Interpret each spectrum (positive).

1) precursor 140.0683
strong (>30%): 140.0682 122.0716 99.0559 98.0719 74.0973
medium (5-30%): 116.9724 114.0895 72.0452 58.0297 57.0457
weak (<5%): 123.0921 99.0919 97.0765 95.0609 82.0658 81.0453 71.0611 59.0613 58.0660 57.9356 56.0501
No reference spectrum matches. No formula scored well. Low-mass fragments fit 99.0559 C4H7N2O+, 72.0452 C3H6NO+, 58.0297 C2H4NO+. Observed at 6.4 min.

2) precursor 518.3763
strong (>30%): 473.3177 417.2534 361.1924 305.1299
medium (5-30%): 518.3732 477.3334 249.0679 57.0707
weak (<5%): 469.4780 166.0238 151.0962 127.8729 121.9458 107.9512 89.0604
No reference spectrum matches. No formula scored well. Neutral losses: C2H7N to 473.3177. Low-mass fragments fit 57.0707 C4H9+. Observed at 7.0 min.

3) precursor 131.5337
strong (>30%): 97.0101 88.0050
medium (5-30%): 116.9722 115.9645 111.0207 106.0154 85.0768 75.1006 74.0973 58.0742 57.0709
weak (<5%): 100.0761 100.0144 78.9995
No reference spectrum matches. No formula scored well. Observed at 8.4 min.

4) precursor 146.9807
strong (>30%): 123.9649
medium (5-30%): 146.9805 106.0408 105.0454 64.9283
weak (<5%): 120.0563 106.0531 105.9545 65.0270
Reads as magnesium adduct ion (MgC2H4N2O2Cl+). Observed at 8.2 min.

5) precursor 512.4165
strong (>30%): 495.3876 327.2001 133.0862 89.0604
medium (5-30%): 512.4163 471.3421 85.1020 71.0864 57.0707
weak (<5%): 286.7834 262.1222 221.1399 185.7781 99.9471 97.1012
[M+NH4]+ of C26H54O8; a weak lead is Dodecylheptaglycol, CCCCCCCCCCCCOCCOCCOCCOCCOCCOCCOCCO or something close to it. Class: Organooxygen compounds. Observed at 6.4 min.
Possible structures for C26H54O8 [M+NH4]+ (probability): Dodecylheptaglycol, CCCCCCCCCCCCOCCOCCOCCOCCOCCOCCOCCO (66%); none of these (34%)

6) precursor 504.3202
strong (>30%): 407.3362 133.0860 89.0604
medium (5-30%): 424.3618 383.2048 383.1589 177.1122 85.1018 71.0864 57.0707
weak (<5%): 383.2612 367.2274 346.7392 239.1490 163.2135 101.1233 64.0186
Likely C12-alkyl-5-ethoxy-sulfate, CCCCCCCCCCCCOCCOCCOCCOCCOCCOS(=O)(=O)O or a close isomer (C22H46O9S, [M+NH4]+). Observed at 6.1 min.
Possible structures for C22H46O9S [M+NH4]+ (probability): C12-alkyl-5-ethoxy-sulfate, CCCCCCCCCCCCOCCOCCOCCOCCOCCOS(=O)(=O)O (71%); none of these (29%)

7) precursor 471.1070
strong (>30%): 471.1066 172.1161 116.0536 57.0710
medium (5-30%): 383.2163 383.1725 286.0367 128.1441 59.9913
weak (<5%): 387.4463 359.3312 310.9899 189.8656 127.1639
Reads as aluminium adduct ion (AlC17H25O12Na+). Observed at 6.7 min.

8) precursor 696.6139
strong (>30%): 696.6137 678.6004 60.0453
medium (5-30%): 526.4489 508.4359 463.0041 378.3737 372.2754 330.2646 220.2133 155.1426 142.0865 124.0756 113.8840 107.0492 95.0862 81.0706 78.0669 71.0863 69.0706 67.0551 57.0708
Tentative composition C42H82NO6+. Observed at 7.6 min.

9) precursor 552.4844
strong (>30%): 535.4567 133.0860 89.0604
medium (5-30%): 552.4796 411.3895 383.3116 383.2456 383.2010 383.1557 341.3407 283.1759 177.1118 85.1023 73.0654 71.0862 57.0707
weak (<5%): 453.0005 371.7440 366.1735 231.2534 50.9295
[M+NH4]+ of C30H62O7; a weak lead is CCCCCCCCCCCCCCCCCCOCCOCCOCCOCCOCCOCCO or something close to it. Observed at 7.3 min.
Possible structures for C30H62O7 [M+NH4]+ (probability): CCCCCCCCCCCCCCCCCCOCCOCCOCCOCCOCCOCCO (61%); none of these (39%)

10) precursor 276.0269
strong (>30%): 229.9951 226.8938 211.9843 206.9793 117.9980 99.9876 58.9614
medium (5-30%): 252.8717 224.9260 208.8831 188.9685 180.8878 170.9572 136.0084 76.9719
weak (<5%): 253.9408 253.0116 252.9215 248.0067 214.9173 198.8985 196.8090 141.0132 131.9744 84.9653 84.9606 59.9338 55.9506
Likely inorganic or metal-containing ion. Observed at 8.6 min.

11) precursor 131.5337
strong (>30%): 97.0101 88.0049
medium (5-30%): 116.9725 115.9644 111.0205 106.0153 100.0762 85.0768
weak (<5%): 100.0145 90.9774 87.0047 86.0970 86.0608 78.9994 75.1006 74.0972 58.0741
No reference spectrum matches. No formula scored well. Observed at 6.7 min.

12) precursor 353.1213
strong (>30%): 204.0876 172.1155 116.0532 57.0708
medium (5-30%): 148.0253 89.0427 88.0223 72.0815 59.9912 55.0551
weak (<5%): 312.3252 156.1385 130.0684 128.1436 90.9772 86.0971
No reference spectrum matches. No formula scored well. Low-mass fragments fit 72.0815 C4H10N+, 57.0708 C4H9+, 55.0551 C4H7+. Observed at 7.2 min.

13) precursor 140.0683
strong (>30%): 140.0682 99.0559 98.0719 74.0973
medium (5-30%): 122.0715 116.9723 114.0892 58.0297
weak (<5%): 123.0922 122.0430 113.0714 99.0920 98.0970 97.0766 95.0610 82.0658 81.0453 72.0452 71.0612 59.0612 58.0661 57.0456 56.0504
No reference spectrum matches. No formula scored well. Low-mass fragments fit 99.0559 C4H7N2O+, 72.0452 C3H6NO+, 71.0612 C3H7N2+, 58.0297 C2H4NO+. Observed at 6.9 min.

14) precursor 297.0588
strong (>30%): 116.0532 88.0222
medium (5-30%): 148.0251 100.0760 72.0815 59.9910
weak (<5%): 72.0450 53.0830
Tentative composition C9H17N2O5S2+. Class: Organonitrogen compounds. Observed at 7.2 min.

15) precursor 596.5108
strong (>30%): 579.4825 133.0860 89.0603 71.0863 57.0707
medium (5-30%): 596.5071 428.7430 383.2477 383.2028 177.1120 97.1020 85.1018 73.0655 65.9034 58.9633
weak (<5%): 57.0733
[M+NH4]+ of C32H66O8; a weak lead is CCCCCCCCCCCCCCCCCCOCCOCCOCCOCCOCCOCCOCCO or something close to it. Class: Organooxygen compounds. Observed at 7.3 min.
Possible structures for C32H66O8 [M+NH4]+ (probability): CCCCCCCCCCCCCCCCCCOCCOCCOCCOCCOCCOCCOCCO (57%); none of these (43%)

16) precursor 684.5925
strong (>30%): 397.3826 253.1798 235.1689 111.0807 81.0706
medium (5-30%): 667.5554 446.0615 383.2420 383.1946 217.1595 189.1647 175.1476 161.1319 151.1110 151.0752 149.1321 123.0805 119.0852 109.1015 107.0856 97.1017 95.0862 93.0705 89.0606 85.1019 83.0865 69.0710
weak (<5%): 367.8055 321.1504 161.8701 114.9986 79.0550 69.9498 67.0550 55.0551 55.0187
Tentative composition C44H78NO4+. Observed at 7.7 min.

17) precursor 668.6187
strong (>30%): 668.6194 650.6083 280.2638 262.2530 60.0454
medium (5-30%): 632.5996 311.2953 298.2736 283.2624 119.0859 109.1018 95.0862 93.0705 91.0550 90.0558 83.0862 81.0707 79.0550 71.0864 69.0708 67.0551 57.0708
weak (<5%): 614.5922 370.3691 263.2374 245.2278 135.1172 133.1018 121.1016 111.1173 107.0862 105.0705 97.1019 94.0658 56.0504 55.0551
C41H82NO5+; most likely C41H81NO5 as [M+H]+. No structure assigned. Observed at 8.3 min.

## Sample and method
Source: Mallotus paniculatus
Instrument: Q Exactive
Extract: ethyl acetate (100%)
Material: leaves
Method: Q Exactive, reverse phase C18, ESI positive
Title: sdiv ecometabolomics toydataset
Repository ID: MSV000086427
